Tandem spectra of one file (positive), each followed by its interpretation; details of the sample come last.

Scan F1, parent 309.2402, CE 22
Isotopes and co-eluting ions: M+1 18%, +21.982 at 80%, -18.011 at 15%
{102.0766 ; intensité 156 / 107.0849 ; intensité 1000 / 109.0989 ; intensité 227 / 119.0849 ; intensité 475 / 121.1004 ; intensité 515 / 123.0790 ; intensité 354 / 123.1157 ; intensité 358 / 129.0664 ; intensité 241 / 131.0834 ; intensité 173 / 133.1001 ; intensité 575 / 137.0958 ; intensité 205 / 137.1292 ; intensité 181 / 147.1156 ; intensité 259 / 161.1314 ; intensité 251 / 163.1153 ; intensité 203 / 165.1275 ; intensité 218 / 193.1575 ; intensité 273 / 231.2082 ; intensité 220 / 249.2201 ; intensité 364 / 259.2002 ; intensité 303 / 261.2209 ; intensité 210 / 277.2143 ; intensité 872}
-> Best ion formula, uncertain: C19H33O3+. Elutes at 492 s.
Assigned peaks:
107.0849: C8H11+
119.0849: C9H11+ (loss of C10H22O3)
121.1004: C9H13+ (loss of C10H20O3)
123.0790: C8H11O+ (loss of C11H22O2)
123.1157: C9H15+ (loss of C10H18O3)
133.1001: C10H13+ (loss of C9H20O3)
137.0958: C9H13O+ (loss of C10H20O2)
147.1156: C11H15+ (loss of C8H18O3)
161.1314: C12H17+ (loss of C7H16O3)
193.1575: C13H21O+ (loss of C6H12O2)
231.2082: C17H27+ (loss of C2H6O3)
249.2201: C17H29O+ (loss of C2H4O2)
261.2209: C18H29O+ (loss of CH4O2)
277.2143: C18H29O2+ (loss of CH4O)

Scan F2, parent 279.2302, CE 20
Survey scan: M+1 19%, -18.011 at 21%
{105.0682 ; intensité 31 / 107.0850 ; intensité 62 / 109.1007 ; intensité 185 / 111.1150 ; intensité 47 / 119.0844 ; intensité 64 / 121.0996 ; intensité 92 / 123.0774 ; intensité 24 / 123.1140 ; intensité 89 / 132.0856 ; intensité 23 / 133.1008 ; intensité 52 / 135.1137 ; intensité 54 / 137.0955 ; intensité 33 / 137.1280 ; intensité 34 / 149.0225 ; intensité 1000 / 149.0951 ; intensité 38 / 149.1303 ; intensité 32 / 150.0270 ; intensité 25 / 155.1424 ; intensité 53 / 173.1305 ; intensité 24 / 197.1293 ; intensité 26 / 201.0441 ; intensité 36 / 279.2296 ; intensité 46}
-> Best ion formula, uncertain: C18H31O2+. A better scan would help confirm this. Some main peaks are unassigned, so the spectrum may be mixed. Elutes at 502 s.

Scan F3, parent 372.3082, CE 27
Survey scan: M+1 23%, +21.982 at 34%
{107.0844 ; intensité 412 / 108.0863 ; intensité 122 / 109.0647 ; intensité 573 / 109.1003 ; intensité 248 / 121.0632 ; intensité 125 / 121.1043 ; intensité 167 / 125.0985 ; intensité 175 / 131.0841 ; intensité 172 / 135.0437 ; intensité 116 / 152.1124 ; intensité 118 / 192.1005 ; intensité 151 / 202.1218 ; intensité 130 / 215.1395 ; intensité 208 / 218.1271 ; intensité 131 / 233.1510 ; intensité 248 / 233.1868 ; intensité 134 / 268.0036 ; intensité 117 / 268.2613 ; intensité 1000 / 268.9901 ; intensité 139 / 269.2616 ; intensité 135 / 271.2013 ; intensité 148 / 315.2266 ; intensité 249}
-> Best ion formula, uncertain: C21H42NO4+. A better scan would help confirm this. Elutes at 486 s.

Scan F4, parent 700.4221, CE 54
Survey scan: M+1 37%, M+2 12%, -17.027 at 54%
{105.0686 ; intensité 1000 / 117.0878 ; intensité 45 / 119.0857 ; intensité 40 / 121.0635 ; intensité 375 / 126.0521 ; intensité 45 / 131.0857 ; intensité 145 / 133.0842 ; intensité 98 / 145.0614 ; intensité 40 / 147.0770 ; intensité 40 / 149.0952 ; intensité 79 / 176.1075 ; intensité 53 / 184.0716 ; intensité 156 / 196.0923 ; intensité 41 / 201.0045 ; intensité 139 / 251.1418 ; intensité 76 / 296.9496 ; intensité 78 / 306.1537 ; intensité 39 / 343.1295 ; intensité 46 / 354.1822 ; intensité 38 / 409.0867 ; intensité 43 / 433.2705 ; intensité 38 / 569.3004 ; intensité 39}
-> By mass alone: 149.0952 C10H13O+, 105.0686 C8H9+. Elutes at 493 s.

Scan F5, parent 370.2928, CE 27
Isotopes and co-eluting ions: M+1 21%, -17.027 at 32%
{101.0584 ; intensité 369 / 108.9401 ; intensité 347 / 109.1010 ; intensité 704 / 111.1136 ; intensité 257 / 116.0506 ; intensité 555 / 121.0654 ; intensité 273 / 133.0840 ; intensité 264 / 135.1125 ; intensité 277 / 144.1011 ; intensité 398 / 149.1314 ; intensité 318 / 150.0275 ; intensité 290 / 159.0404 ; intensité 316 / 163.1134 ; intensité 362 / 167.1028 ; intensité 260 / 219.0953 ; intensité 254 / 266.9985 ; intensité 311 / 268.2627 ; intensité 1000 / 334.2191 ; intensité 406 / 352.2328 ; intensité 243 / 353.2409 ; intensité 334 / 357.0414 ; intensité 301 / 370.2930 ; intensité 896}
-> Best ion formula, uncertain: C21H40NO4+. Elutes at 485 s.

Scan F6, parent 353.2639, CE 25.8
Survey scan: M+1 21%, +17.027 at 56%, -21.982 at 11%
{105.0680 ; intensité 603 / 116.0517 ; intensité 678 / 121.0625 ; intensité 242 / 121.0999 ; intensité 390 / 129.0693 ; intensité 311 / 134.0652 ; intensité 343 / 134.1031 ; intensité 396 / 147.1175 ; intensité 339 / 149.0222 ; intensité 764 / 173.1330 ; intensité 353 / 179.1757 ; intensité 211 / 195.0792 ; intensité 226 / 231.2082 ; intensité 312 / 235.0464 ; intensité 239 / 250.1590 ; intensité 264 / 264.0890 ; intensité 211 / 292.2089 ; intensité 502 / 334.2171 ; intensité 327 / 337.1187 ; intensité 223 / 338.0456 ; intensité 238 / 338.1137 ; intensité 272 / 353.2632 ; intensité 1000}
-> By mass alone: 129.0693 C10H9+, 121.0999 C9H13+. Elutes at 499 s.

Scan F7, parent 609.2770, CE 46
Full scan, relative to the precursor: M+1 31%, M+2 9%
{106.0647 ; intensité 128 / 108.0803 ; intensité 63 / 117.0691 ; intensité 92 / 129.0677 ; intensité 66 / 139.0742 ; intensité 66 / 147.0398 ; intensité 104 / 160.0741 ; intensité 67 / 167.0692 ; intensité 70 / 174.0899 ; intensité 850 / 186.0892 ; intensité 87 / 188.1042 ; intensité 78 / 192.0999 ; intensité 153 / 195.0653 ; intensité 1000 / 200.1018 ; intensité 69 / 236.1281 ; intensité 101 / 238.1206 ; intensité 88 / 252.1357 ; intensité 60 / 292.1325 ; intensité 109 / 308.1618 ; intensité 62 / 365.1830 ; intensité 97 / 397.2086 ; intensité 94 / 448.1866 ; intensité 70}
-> Composition C33H41N2O9+; not identified further. Elutes at 496 s.
Assigned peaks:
106.0647: C7H8N+
108.0803: C7H10N+
117.0691: C9H9+
139.0742: C8H11O2+
147.0398: C4H7N2O4+
160.0741: C10H10NO+
167.0692: C9H11O3+
174.0899: C11H12NO+
192.0999: C11H14NO2+
238.1206: C16H16NO+
252.1357: C17H18NO+
292.1325: C19H18NO2+
308.1618: C20H22NO2+
365.1830: C22H25N2O3+
397.2086: C23H29N2O4+
448.1866: C30H26NO3+ (loss of C3H15NO6)

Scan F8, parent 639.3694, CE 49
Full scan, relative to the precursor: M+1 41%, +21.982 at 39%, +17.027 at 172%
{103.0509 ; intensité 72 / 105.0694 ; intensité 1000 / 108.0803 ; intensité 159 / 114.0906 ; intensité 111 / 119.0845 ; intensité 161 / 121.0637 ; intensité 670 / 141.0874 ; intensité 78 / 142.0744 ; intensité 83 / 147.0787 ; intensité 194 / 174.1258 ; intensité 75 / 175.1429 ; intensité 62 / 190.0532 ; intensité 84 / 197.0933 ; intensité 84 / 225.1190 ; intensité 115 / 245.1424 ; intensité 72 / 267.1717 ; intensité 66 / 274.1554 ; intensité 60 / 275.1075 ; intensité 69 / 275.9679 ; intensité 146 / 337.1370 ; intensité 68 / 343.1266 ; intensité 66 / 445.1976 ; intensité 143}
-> By mass alone: 119.0845 C9H11+, 114.0906 C6H12NO+, 108.0803 C7H10N+, 105.0694 C8H9+. Elutes at 500 s.

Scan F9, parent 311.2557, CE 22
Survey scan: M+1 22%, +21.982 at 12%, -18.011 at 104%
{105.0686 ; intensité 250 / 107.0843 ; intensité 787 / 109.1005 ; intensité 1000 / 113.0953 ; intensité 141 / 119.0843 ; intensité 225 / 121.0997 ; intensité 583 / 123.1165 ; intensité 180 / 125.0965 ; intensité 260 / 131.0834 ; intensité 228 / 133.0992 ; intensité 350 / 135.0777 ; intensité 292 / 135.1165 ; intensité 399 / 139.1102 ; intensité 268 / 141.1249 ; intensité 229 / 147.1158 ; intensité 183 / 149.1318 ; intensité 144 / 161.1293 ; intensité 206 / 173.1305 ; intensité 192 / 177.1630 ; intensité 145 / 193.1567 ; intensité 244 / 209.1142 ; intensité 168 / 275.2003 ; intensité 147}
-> Best ion formula, uncertain: C19H35O3+. Elutes at 499 s.
Assigned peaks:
105.0686: C8H9+
107.0843: C8H11+
109.1005: C8H13+
113.0953: C7H13O+ (loss of C12H22O2)
119.0843: C9H11+ (loss of C10H24O3)
121.0997: C9H13+ (loss of C10H22O3)
123.1165: C9H15+ (loss of C10H20O3)
135.1165: C10H15+ (loss of C9H20O3)
139.1102: C9H15O+ (loss of C10H20O2)
147.1158: C11H15+ (loss of C8H20O3)
149.1318: C11H17+ (loss of C8H18O3)
177.1630: C13H21+ (loss of C6H14O3)
193.1567: C13H21O+ (loss of C6H14O2)

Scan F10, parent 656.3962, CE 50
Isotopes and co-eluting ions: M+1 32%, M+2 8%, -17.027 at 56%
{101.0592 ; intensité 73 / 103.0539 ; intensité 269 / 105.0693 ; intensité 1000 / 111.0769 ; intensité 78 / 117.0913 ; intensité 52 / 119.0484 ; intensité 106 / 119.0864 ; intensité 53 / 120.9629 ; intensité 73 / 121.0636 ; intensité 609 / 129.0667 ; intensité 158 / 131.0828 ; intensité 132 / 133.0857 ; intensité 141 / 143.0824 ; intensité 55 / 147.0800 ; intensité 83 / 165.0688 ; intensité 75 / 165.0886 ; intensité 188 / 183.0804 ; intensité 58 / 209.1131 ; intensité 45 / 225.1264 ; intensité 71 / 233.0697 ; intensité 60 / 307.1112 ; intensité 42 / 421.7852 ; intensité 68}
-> By mass alone: 133.0857 C6H13O3+, 105.0693 C8H9+, 103.0539 C8H7+, 101.0592 C5H9O2+. Elutes at 492 s.

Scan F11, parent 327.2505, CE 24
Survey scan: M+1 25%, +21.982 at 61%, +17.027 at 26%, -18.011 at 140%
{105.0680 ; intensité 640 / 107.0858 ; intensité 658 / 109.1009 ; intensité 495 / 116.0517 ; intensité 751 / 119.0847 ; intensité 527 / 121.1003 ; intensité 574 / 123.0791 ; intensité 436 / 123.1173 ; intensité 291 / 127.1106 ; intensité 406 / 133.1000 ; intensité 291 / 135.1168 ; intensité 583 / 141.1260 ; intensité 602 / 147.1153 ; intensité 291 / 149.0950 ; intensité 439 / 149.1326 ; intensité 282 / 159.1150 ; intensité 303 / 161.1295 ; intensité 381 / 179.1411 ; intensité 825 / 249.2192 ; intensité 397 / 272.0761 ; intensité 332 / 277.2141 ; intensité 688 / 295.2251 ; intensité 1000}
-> Best ion formula, uncertain: C19H35O4+. Elutes at 486 s.
Assigned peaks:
107.0858: C8H11+
109.1009: C8H13+
119.0847: C9H11+
121.1003: C9H13+
123.0791: C8H11O+
127.1106: C8H15O+
133.1000: C10H13+ (loss of C9H22O4)
135.1168: C10H15+ (loss of C9H20O4)
141.1260: C9H17O+ (loss of C10H18O3)
147.1153: C11H15+ (loss of C8H20O4)
149.0950: C10H13O+ (loss of C9H22O3)
159.1150: C12H15+ (loss of C7H20O4)
179.1411: C12H19O+ (loss of C7H16O3)
249.2192: C17H29O+ (loss of C2H6O3)
277.2141: C18H29O2+ (loss of CH6O2)
295.2251: C18H31O3+ (loss of CH4O)

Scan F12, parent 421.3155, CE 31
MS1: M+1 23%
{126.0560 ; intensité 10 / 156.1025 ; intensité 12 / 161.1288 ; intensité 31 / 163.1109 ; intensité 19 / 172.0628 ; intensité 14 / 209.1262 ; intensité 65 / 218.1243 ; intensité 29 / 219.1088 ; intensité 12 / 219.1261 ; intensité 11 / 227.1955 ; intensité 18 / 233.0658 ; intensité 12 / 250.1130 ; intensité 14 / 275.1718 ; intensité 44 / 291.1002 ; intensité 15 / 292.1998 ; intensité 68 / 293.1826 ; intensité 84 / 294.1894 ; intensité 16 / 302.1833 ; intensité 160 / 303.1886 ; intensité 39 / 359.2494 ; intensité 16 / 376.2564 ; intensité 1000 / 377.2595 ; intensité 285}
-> Ranked ion formulas (unconfirmed): C23H41N4O3+ 0.19. Losses from the precursor: C2H7N to 376.2564. Elutes at 495 s.

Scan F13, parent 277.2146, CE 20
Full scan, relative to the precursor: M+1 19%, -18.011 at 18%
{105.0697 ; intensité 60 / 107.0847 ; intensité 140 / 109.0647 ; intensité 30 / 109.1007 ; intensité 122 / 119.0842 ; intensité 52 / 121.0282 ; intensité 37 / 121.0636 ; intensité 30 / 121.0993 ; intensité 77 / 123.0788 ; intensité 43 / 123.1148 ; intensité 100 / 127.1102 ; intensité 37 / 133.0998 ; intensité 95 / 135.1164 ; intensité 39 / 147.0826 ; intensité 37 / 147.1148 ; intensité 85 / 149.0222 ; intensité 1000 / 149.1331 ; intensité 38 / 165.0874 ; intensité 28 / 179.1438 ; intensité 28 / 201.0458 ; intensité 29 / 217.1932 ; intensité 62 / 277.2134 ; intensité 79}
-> Best ion formula, uncertain: C18H29O2+. A better scan would help confirm this. Some main peaks are unassigned, so the spectrum may be mixed. Elutes at 489 s.

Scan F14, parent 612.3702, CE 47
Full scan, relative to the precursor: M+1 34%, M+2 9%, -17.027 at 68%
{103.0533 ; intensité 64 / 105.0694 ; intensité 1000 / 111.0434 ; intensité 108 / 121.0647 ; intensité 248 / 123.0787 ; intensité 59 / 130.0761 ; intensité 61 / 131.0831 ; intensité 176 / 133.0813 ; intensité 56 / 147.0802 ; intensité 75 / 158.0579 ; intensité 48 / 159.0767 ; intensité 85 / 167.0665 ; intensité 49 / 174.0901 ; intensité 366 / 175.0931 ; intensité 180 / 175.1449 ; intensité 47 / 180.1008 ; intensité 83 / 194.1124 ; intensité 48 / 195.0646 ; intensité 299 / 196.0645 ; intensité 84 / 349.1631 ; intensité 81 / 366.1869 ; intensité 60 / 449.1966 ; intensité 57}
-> By mass alone: 121.0647 C8H9O+, 111.0434 C6H7O2+, 105.0694 C8H9+, 103.0533 C8H7+. Elutes at 489 s.

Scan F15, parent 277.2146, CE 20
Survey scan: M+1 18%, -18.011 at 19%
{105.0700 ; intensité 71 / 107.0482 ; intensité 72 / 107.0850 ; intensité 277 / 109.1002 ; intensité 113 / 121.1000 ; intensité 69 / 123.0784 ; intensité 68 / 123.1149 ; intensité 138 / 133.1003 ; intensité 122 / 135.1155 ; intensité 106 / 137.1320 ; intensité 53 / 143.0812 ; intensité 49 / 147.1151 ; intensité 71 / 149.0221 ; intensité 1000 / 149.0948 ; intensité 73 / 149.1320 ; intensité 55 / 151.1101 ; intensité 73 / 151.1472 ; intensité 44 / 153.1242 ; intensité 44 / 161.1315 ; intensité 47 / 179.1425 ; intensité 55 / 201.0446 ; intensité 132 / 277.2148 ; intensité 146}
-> Composition C18H29O2+; not identified further. Some main peaks are unassigned, so the spectrum may be mixed. Elutes at 499 s.

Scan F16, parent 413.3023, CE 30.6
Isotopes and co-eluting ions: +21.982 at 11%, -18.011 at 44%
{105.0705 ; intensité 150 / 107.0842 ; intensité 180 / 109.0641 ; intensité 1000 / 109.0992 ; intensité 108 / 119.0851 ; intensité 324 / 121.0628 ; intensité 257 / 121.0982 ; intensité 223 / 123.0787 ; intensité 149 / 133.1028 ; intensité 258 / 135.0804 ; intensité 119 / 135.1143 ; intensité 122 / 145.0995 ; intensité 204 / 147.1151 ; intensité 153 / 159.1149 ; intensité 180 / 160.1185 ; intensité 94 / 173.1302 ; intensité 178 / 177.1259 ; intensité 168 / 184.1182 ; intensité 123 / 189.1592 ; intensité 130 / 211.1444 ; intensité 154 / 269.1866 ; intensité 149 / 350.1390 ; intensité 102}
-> Ion C27H41O3+, likely [M+H]+ of C27H40O3; structure open. A better scan would help confirm this. Elutes at 494 s.
Assigned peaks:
107.0842: C8H11+
109.0641: C7H9O+
119.0851: C9H11+
123.0787: C8H11O+
135.0804: C9H11O+
145.0995: C11H13+
147.1151: C11H15+
159.1149: C12H15+
177.1259: C12H17O+
Structure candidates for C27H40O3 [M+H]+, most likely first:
spirost-4-en-3-one, CC1CCC2(OC1)OC1CC3C4CCC5=CC(=O)CCC5(C)C4CCC3(C)C1C2C, p=0.07
Testosterone cypionate, CC12CCC(=O)C=C1CCC1C2CCC2(C)C(OC(=O)CCC3CCCC3)CCC12, p=0.06
CC(CCCC(C)C1C=CC2C3CCC4=CC(=O)CCC4(C)C3CCC12C)C(=O)O, p=0.04
not listed, p=0.83

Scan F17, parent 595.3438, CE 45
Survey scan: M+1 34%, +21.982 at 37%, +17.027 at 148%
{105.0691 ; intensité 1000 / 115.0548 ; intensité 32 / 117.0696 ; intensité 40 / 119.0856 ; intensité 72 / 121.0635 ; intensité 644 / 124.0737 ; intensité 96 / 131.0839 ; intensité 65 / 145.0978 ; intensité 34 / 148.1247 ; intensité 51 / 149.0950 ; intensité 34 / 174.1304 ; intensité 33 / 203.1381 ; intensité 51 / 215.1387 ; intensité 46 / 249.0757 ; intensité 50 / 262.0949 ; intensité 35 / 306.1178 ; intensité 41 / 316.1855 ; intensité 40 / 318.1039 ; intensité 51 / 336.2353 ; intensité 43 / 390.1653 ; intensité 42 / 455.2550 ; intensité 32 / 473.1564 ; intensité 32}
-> Best ion formula, uncertain: C32H51O10+. Elutes at 489 s.
Assigned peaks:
105.0691: C8H9+
117.0696: C9H9+
119.0856: C9H11+
121.0635: C8H9O+
131.0839: C10H11+

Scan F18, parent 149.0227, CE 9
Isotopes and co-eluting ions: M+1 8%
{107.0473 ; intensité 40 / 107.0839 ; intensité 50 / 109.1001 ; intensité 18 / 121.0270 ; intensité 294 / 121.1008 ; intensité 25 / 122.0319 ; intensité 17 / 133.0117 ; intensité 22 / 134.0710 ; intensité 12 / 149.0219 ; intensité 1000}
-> Best ion formula, uncertain: C8H5O3+. May be an in-source fragment. Elutes at 496 s.
Assigned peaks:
121.0270: C7H5O2+ (loss of CO)
149.0219: precursor

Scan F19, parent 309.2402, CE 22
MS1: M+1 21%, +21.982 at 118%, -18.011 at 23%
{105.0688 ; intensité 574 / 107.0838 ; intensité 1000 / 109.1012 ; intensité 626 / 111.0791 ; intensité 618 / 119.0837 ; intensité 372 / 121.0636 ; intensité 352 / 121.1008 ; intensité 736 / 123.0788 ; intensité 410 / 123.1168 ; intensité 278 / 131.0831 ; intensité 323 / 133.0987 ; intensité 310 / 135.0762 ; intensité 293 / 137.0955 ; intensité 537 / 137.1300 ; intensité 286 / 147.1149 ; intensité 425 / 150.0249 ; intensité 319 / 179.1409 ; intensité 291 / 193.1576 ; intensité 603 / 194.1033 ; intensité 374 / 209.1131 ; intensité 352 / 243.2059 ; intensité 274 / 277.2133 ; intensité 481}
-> Best ion formula, uncertain: C19H33O3+. A better scan would help confirm this. Some main peaks are unassigned, so the spectrum may be mixed. Elutes at 482 s.

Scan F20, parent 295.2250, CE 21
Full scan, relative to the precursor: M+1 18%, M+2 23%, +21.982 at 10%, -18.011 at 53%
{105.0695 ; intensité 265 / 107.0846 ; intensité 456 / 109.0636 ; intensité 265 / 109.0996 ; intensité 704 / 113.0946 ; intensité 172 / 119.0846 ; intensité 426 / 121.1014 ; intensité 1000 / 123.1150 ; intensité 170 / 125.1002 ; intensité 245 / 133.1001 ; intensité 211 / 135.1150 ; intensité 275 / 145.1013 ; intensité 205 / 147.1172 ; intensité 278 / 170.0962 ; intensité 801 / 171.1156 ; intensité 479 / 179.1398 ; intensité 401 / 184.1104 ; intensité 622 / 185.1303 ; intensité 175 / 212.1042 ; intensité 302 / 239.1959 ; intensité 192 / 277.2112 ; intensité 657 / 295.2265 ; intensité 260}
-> Composition C18H31O3+; not identified further. A better scan would help confirm this. Elutes at 482 s.

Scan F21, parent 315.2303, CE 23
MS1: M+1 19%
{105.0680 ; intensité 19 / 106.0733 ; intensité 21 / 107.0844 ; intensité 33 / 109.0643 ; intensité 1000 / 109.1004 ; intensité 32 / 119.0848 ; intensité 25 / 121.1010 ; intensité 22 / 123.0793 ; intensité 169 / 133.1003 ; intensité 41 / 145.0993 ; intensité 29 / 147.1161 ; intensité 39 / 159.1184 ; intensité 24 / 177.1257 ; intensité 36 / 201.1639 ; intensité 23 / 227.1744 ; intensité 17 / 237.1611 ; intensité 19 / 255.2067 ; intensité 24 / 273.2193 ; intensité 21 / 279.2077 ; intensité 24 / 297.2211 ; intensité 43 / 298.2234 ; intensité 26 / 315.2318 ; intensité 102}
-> [M+H]+ of C21H30O2; best candidate, uncertain: progesterone, CC(=O)C1CCC2C3CCC4=CC(=O)CCC4(C)C3CCC12C. Elutes at 495 s.
Assigned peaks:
109.0643: C7H9O+
123.0793: C8H11O+ (loss of C13H20O)
133.1003: C10H13+ (loss of C11H18O2)
315.2318: precursor
Structure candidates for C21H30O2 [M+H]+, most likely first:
progesterone, CC(=O)C1CCC2C3CCC4=CC(=O)CCC4(C)C3CCC12C, p=0.58
C=C1CCC(O)CC1=CC=C1CCCC2(C)C(C(C)=O)CCC12, p=0.08
CC(=O)C1CCC2C1CCC1(C)C2CCC2=CC(=O)CCC21C, p=0.07
CC(C)C12CCC3C(CCC4=CC(=O)CCC43C)C1CCC2=O, p=0.04
not listed, p=0.23

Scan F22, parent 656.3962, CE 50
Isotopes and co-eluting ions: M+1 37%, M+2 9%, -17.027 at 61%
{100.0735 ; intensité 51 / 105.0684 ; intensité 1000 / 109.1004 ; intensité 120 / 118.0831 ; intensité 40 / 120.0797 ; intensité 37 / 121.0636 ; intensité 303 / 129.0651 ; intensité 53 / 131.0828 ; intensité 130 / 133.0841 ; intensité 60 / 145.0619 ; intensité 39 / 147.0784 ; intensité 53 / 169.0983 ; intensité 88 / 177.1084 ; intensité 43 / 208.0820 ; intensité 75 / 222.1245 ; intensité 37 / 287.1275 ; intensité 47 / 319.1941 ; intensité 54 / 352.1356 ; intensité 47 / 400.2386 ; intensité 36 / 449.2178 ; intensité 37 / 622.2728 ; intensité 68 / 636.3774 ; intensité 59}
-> By mass alone: 129.0651 C5H9N2O2+, 109.1004 C8H13+. Elutes at 503 s.

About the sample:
Species: Homo sapiens
Instrument: Agilent 6550 QTOF
Sample metadata: method: RPLC positive mode; clinical group: unexplained infertility; material: follicular fluid; fertility status: UI; sample source: Follicular fluid
Title: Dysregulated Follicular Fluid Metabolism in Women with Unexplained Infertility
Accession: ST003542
